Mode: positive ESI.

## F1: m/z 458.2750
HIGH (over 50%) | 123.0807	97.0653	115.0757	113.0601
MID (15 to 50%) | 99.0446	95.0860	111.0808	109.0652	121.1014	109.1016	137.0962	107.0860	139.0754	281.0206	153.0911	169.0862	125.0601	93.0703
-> Ion C23H40NO8+, likely [M+NH4]+ of C23H36O8; structure open. Confidence 0.76. Observed at 9.6 min.
Fragment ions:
169.0862 = C9H13O3+
153.0911 = C9H13O2+
139.0754 = C8H11O2+
125.0601 = C7H9O2+
115.0757 = C6H11O2+
113.0601 = C6H9O2+
111.0808 = C7H11O+
109.1016 = C8H13+
109.0652 = C7H9O+
107.0860 = C8H11+
99.0446 = C5H7O2+
97.0653 = C6H9O+
95.0860 = C7H11+
93.0703 = C7H9+

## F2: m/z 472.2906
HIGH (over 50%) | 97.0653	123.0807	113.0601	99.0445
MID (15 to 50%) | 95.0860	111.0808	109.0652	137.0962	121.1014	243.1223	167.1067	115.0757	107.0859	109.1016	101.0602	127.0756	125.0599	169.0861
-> Ion C24H42NO8+, likely [M+NH4]+ of C24H38O8; structure open. Confidence 0.86. Observed at 9.6 min.
Fragment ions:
169.0861 = C9H13O3+
167.1067 = C10H15O2+
127.0756 = C7H11O2+
125.0599 = C7H9O2+
115.0757 = C6H11O2+
113.0601 = C6H9O2+
111.0808 = C7H11O+
109.1016 = C8H13+
109.0652 = C7H9O+
107.0859 = C8H11+
101.0602 = C5H9O2+
99.0445 = C5H7O2+
97.0653 = C6H9O+
95.0860 = C7H11+

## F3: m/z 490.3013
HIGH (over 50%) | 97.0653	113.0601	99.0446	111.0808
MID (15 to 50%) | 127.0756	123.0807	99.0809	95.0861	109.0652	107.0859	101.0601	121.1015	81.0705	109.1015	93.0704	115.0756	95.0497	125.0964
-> Best ion formula, uncertain: C24H44NO9+. Confidence 0.87. Observed at 9.6 min.
Fragment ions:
127.0756 = C7H11O2+
125.0964 = C8H13O+
115.0756 = C6H11O2+
113.0601 = C6H9O2+
111.0808 = C7H11O+
109.1015 = C8H13+
109.0652 = C7H9O+
107.0859 = C8H11+
101.0601 = C5H9O2+
99.0809 = C6H11O+
99.0446 = C5H7O2+
97.0653 = C6H9O+
95.0861 = C7H11+
95.0497 = C6H7O+
93.0704 = C7H9+
81.0705 = C6H9+

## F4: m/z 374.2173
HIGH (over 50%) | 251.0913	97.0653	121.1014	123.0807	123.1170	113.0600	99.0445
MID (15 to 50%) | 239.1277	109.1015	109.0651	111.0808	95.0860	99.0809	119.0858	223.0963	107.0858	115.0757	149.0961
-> Ion C18H32NO7+, likely [M+NH4]+ of C18H28O7; structure open. A better scan would help confirm this. Confidence 0.81. Observed at 9.6 min.
Fragment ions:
239.1277 = C13H19O4+
149.0961 = C10H13O+
123.1170 = C9H15+
119.0858 = C9H11+
115.0757 = C6H11O2+
113.0600 = C6H9O2+
111.0808 = C7H11O+
109.1015 = C8H13+
109.0651 = C7H9O+
107.0858 = C8H11+
99.0809 = C6H11O+
99.0445 = C5H7O2+
97.0653 = C6H9O+
95.0860 = C7H11+

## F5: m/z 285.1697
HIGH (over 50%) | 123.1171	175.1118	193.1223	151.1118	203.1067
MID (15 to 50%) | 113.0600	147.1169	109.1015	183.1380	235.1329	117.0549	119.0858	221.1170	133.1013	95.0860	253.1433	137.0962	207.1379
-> Ion C15H25O5+, likely [M+H]+ of C15H24O5; structure open. Confidence 0.83. Observed at 9.6 min.
Fragment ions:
235.1329 = C14H19O3+ (loss of CH6O2)
207.1379 = C13H19O2+ (loss of C2H6O3)
203.1067 = C13H15O2+ (loss of C2H10O3)
193.1223 = C12H17O2+ (loss of C3H8O3)
183.1380 = C11H19O2+
175.1118 = C12H15O+
151.1118 = C10H15O+
147.1169 = C11H15+
133.1013 = C10H13+
123.1171 = C9H15+
119.0858 = C9H11+
117.0549 = C5H9O3+
113.0600 = C6H9O2+
109.1015 = C8H13+
95.0860 = C7H11+

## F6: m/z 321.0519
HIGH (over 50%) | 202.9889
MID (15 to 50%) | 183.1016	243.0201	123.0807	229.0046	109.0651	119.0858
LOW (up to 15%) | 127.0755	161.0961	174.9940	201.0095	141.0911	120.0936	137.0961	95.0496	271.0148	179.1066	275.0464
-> Precursor loses C6H10O4 to 174.9940. Fragments with one fitting formula: 119.0858 C9H11+, 109.0651 C7H9O+, 95.0496 C6H7O+. Observed at 9.7 min.

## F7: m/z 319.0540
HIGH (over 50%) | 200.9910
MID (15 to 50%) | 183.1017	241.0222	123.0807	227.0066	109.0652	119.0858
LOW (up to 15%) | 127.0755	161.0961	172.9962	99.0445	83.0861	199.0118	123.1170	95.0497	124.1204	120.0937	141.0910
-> Ion C13H20BrO4+, likely [M+H]+ of C13H19BrO4; structure open. Confidence 0.85. Observed at 9.7 min.
Fragment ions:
241.0222 = C11H14BrO+ (loss of C2H6O3)
227.0066 = C10H12BrO+ (loss of C3H8O3)
200.9910 = C8H10BrO+
199.0118 = C9H12Br+
183.1017 = C10H15O3+
172.9962 = C7H10Br+
161.0961 = C11H13O+
141.0910 = C8H13O2+
127.0755 = C7H11O2+
123.1170 = C9H15+
119.0858 = C9H11+
109.0652 = C7H9O+
99.0445 = C5H7O2+
95.0497 = C6H7O+
83.0861 = C6H11+

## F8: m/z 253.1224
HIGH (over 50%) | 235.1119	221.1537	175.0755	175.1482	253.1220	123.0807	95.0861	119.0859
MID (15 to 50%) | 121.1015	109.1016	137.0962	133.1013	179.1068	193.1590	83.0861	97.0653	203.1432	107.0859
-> Ion C17H17O2+, likely [M+H]+ of C17H16O2; structure open. Confidence 0.87. Observed at 9.8 min.
Fragment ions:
253.1220 = C17H17O2+ precursor
235.1119 = C17H15O+ (loss of H2O)
175.0755 = C11H11O2+ (loss of C6H6)
133.1013 = C10H13+
119.0859 = C9H11+
107.0859 = C8H11+
97.0653 = C6H9O+
95.0861 = C7H11+
83.0861 = C6H11+

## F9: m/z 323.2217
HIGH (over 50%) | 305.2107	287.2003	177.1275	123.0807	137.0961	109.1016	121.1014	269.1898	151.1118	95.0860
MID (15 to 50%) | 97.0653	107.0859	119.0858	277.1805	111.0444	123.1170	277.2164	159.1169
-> Composition C19H31O4+; not identified further. Confidence 0.99. Observed at 9.8 min.
Fragment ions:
277.2164 = C18H29O2+ (loss of CH2O2)
277.1805 = C17H25O3+ (loss of C2H6O)
177.1275 = C12H17O+
159.1169 = C12H15+
151.1118 = C10H15O+
123.1170 = C9H15+
119.0858 = C9H11+
111.0444 = C6H7O2+
109.1016 = C8H13+
107.0859 = C8H11+
97.0653 = C6H9O+
95.0860 = C7H11+

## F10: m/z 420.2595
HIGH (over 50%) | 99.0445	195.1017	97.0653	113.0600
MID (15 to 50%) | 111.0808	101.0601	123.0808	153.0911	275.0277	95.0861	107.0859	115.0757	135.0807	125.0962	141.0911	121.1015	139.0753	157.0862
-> Best ion formula, uncertain: C20H38NO8+. Another ion of the same compound would help confirm this. Confidence 0.78. Observed at 9.9 min.
Fragment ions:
195.1017 = C11H15O3+
157.0862 = C8H13O3+
153.0911 = C9H13O2+
141.0911 = C8H13O2+
139.0753 = C8H11O2+
135.0807 = C9H11O+
125.0962 = C8H13O+
115.0757 = C6H11O2+
113.0600 = C6H9O2+
111.0808 = C7H11O+
107.0859 = C8H11+
101.0601 = C5H9O2+
99.0445 = C5H7O2+
97.0653 = C6H9O+
95.0861 = C7H11+

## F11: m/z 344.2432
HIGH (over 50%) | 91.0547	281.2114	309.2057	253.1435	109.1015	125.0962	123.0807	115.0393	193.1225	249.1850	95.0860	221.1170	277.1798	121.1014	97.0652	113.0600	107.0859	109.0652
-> Best ion formula, uncertain: C18H34NO5+. Confidence 0.81. Observed at 9.9 min.
Fragment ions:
281.2114 = C17H29O3+ (loss of CH5NO2)
277.1798 = C17H25O3+ (loss of CH9NO2)
249.1850 = C16H25O2+ (loss of C2H9NO3)
125.0962 = C8H13O+
115.0393 = C5H7O3+
113.0600 = C6H9O2+
109.1015 = C8H13+
109.0652 = C7H9O+
107.0859 = C8H11+
97.0652 = C6H9O+
95.0860 = C7H11+
91.0547 = C7H7+

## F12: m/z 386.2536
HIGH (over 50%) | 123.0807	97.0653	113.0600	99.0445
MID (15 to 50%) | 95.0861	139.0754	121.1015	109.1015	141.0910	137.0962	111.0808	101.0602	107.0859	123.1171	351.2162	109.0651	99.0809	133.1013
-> Best ion formula, uncertain: C20H36NO6+. Confidence 0.72. Observed at 9.9 min.
Fragment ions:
141.0910 = C8H13O2+
139.0754 = C8H11O2+
133.1013 = C10H13+
123.1171 = C9H15+
113.0600 = C6H9O2+
111.0808 = C7H11O+
109.1015 = C8H13+
109.0651 = C7H9O+
107.0859 = C8H11+
101.0602 = C5H9O2+
99.0809 = C6H11O+
99.0445 = C5H7O2+
97.0653 = C6H9O+
95.0861 = C7H11+

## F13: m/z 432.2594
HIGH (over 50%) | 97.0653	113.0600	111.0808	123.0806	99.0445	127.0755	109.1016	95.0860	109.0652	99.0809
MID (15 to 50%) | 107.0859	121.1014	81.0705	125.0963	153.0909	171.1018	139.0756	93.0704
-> Ion C21H38NO8+, likely [M+NH4]+ of C21H34O8; structure open. Confidence 0.78. Observed at 9.9 min.
Fragment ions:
171.1018 = C9H15O3+
153.0909 = C9H13O2+
139.0756 = C8H11O2+
127.0755 = C7H11O2+
125.0963 = C8H13O+
113.0600 = C6H9O2+
111.0808 = C7H11O+
109.1016 = C8H13+
109.0652 = C7H9O+
107.0859 = C8H11+
99.0809 = C6H11O+
99.0445 = C5H7O2+
97.0653 = C6H9O+
95.0860 = C7H11+
93.0704 = C7H9+
81.0705 = C6H9+

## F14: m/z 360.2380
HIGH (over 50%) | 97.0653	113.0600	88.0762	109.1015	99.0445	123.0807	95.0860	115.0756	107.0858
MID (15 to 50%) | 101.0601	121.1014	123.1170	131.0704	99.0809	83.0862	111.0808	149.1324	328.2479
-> Best ion formula, uncertain: C18H34NO6+. Confidence 0.88. Observed at 9.9 min.
Fragment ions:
149.1324 = C11H17+
131.0704 = C6H11O3+
123.1170 = C9H15+
115.0756 = C6H11O2+
113.0600 = C6H9O2+
111.0808 = C7H11O+
109.1015 = C8H13+
107.0858 = C8H11+
101.0601 = C5H9O2+
99.0809 = C6H11O+
99.0445 = C5H7O2+
97.0653 = C6H9O+
95.0860 = C7H11+
88.0762 = C4H10NO+
83.0862 = C6H11+

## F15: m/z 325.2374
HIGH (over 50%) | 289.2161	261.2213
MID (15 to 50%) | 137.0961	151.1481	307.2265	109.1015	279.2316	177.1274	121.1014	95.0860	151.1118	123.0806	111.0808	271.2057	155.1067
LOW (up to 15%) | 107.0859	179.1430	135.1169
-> Composition C19H33O4+; not identified further. Confidence 0.98. Observed at 10.0 min.
Fragment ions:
271.2057 = C19H27O+ (loss of 3 H2O)
261.2213 = C18H29O+ (loss of CH2O2 + H2O)
179.1430 = C12H19O+
177.1274 = C12H17O+
155.1067 = C9H15O2+
151.1481 = C11H19+
151.1118 = C10H15O+
135.1169 = C10H15+
111.0808 = C7H11O+
109.1015 = C8H13+
107.0859 = C8H11+
95.0860 = C7H11+

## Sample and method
Source given for the study: environmental samples
Mass spectrometer: Q Exactive
Material: seawater dissolved organic matter
Setting: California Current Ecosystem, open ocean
Extract: solid-phase extraction, PPL cartridge
Study: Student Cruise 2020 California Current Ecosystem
